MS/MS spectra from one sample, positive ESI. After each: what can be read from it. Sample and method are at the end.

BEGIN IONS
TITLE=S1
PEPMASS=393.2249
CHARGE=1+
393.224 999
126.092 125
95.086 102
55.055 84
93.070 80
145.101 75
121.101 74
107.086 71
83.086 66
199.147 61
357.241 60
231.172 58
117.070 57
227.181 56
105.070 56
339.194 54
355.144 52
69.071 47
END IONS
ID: Ion formula probably C20H34NaO6+. Another ion of the same compound would help confirm this. Estimated probability 0.67. RT = 4.2 min.
Assigned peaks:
- 55.055 C4H7+
- 69.071 C5H9+
- 83.086 C6H11+
- 93.070 C7H9+
- 95.086 C7H11+
- 105.070 C8H9+
- 107.086 C8H11+
- 117.070 C9H9+
- 121.101 C9H13+
- 145.101 C11H13+
- 227.181 C17H23+
- 231.172 C14H24NaO+
- 393.224 C20H34NaO6+ (precursor)

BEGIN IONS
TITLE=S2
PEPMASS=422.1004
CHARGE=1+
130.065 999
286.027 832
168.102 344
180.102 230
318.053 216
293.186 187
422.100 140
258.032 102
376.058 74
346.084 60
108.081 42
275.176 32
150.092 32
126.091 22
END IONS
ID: [M+H]+ of C20H20ClNO7, probably O-Des[2-aminoethyl]-O-carboxymethyl dehydroamlodipine, CCOC(=O)c1c(COCC(=O)O)nc(C)c(C(=O)OC)c1-c1ccccc1Cl. Estimated probability 0.87. RT = 4.2 min.
Chance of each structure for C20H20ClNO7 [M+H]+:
- O-Des[2-aminoethyl]-O-carboxymethyl dehydroamlodipine, CCOC(=O)c1c(COCC(=O)O)nc(C)c(C(=O)OC)c1-c1ccccc1Cl, p=0.87
- other, p=0.13
Assigned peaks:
- 108.081 C7H10N+
- 130.065 C9H8N+
- 168.102 C9H14NO2+
- 180.102 C10H14NO2+
- 258.032 C14H9ClNO2+
- 286.027 C15H9ClNO3+
- 318.053 C16H13ClNO4+
- 346.084 C18H17ClNO4+ (piece *Cc1nc(C)c(C(=O)OC)c(-c2ccccc2Cl)c1C(=O)OCC)
- 422.100 C20H21ClNO7+ (precursor)

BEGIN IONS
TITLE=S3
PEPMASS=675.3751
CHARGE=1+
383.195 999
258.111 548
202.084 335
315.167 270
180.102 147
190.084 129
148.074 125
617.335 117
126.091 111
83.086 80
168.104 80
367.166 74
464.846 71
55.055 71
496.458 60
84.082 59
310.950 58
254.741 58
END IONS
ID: Small ions: 126.091 C7H12NO+, 83.086 C6H11+. No formula scored well. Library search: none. RT = 4.2 min

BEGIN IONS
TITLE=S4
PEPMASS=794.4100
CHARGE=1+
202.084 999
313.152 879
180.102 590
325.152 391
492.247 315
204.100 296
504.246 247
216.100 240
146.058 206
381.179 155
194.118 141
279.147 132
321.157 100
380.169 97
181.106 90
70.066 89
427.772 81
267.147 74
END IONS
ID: Small ions: 70.066 C4H8N+. No formula scored well. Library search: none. RT = 4.3 min

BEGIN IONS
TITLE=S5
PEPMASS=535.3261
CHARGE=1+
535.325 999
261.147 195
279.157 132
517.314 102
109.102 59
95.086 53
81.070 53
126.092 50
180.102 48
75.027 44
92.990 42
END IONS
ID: Small ions: 109.102 C8H13+, 95.086 C7H11+, 81.070 C6H9+. No formula scored well. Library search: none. RT = 4.3 min

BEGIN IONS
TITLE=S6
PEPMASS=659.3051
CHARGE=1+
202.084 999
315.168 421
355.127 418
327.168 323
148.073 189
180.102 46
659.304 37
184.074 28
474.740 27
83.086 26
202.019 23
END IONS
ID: Ion formula probably C34H44N4NaO8+. Estimated probability 0.57. RT = 4.3 min.
Assigned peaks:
- 180.102 C10H14NO2+
- 202.084 C10H13NNaO2+
- 659.304 C34H44N4NaO8+ (precursor)

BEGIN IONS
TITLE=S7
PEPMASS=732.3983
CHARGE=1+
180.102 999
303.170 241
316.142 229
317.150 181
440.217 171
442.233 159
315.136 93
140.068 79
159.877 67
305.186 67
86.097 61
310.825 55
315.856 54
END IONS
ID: Candidate ion formulas, none certain: C43H55N3NaO6+ 0.09. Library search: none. RT = 4.3 min

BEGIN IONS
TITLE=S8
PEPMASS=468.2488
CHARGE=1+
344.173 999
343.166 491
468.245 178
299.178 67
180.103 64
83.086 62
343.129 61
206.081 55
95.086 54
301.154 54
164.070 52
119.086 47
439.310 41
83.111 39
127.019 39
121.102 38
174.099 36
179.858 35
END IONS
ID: Small ions: 95.086 C7H11+, 83.086 C6H11+. No formula scored well. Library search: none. RT = 4.3 min

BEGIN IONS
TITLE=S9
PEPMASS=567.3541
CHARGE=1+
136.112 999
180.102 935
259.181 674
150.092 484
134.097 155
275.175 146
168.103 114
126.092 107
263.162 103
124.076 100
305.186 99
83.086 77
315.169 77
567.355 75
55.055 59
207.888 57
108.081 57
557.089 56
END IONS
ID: Small ions: 168.103 C9H14NO2+, 150.092 C9H12NO+, 136.112 C9H14N+, 134.097 C9H12N+, 126.092 C7H12NO+, 124.076 C7H10NO+, 108.081 C7H10N+, 83.086 C6H11+. No formula scored well. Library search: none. RT = 4.3 min

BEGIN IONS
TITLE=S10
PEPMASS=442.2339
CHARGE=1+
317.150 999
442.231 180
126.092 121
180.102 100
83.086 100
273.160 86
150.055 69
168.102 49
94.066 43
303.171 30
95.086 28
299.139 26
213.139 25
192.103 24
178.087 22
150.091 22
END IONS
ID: C24H32N3O5+; most likely C24H31N3O5 as [M+H]+. No structure assigned. Estimated probability 0.82. RT = 4.4 min.
Assigned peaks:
- 83.086 C6H11+
- 94.066 C6H8N+
- 126.092 C7H12NO+
- 150.055 C8H8NO2+
- 168.102 C9H14NO2+
- 180.102 C10H14NO2+
- 273.160 C16H21N2O2+
- 317.150 C17H21N2O4+
- 442.231 C24H32N3O5+ (precursor)

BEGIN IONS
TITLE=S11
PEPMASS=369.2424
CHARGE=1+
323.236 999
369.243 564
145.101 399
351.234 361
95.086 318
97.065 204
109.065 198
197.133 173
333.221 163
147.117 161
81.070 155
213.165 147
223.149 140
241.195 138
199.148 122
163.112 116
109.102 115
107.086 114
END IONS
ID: Ion formula C24H33O3+; adduct and structure open. Likely class: Steroids and steroid derivatives. Estimated probability 1.00. RT = 4.4 min.
Chance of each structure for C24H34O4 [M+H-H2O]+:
- 3,12-Dioxochol-4-en-24-oic Acid, CC(CCC(=O)O)C1CCC2C3CCC4=CC(=O)CCC4(C)C3CC(=O)C12C, p=0.17
- other, p=0.83
Assigned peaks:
- 81.070 C6H9+
- 95.086 C7H11+
- 97.065 C6H9O+
- 107.086 C8H11+
- 109.065 C7H9O+
- 109.102 C8H13+
- 145.101 C11H13+
- 147.117 C11H15+
- 163.112 C11H15O+
- 197.133 C15H17+
- 213.165 C16H21+
- 223.149 C17H19+
- 351.234 C24H31O2+ (H2O lost)
- 369.243 C24H33O3+ (precursor)

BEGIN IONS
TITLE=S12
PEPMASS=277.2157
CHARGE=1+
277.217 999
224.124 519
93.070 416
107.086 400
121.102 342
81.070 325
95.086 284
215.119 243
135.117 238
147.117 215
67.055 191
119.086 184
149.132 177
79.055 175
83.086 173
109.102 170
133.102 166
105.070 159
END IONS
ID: Ion formula C18H29O2+; adduct and structure open. Estimated probability 1.00. RT = 4.5 min.
Assigned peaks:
- 67.055 C5H7+
- 79.055 C6H7+
- 81.070 C6H9+
- 83.086 C6H11+
- 93.070 C7H9+
- 95.086 C7H11+
- 105.070 C8H9+
- 107.086 C8H11+
- 109.102 C8H13+
- 119.086 C9H11+
- 121.102 C9H13+
- 133.102 C10H13+
- 135.117 C10H15+
- 147.117 C11H15+
- 149.132 C11H17+
- 277.217 C18H29O2+ (precursor)

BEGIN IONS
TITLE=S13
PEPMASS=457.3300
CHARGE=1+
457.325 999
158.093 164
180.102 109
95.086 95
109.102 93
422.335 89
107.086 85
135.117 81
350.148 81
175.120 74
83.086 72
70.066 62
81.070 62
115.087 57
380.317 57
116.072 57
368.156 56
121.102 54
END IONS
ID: Small ions: 158.093 C6H12N3O2+, 135.117 C10H15+, 121.102 C9H13+, 116.072 C5H10NO2+, 115.087 C5H11N2O+, 109.102 C8H13+, 107.086 C8H11+, 95.086 C7H11+, 83.086 C6H11+, 81.070 C6H9+, 70.066 C4H8N+. Possible markers: 70.066 (proline immonium). No formula scored well. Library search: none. RT = 4.5 min

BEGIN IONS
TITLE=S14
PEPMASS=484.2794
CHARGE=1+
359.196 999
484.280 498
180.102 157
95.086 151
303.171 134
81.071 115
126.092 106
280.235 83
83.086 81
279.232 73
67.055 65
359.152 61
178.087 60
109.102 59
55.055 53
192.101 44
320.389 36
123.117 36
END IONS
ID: Small ions: 126.092 C7H12NO+, 109.102 C8H13+, 95.086 C7H11+, 83.086 C6H11+, 81.071 C6H9+, 67.055 C5H7+, 55.055 C4H7+. No formula scored well. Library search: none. RT = 4.5 min

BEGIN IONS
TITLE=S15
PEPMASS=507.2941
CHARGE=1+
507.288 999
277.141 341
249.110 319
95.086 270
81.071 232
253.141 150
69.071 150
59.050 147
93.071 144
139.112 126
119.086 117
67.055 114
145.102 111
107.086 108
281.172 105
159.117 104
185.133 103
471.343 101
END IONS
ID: Small ions: 159.117 C12H15+, 145.102 C11H13+, 139.112 C9H15O+, 119.086 C9H11+, 107.086 C8H11+, 95.086 C7H11+, 93.071 C7H9+, 81.071 C6H9+, 69.071 C5H9+, 67.055 C5H7+, 59.050 C3H7O+. No formula scored well. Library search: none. RT = 4.6 min

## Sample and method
Species: Homo sapiens
Mass spectrometer: Q Exactive
Sample metadata: material: feces; extract: methanol-water (1:1); treatment: anti-inflammatory diet; method: C18 reverse phase, ESI positive, Q Exactive; time: visit T1; clinical group: rheumatoid arthritis
Data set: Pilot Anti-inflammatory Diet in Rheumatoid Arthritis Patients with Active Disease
Keywords: rheumatoid arthritis, diet
